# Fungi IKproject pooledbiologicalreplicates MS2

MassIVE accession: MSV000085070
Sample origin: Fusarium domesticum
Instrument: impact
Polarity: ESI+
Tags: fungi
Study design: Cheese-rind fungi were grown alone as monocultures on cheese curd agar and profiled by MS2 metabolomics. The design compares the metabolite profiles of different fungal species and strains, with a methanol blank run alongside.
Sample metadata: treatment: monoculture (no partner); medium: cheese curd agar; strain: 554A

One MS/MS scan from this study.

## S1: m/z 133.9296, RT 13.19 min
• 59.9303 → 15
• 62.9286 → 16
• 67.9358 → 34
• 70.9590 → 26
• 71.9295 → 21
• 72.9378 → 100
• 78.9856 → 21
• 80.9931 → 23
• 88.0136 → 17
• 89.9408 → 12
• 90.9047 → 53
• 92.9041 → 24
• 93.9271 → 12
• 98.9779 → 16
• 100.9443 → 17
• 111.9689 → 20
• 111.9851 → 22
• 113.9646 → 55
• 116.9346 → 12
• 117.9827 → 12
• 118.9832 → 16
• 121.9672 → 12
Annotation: Losses from the precursor: CO2 to 89.9408, C2H2O3 to 59.9303. No confident formula. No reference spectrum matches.
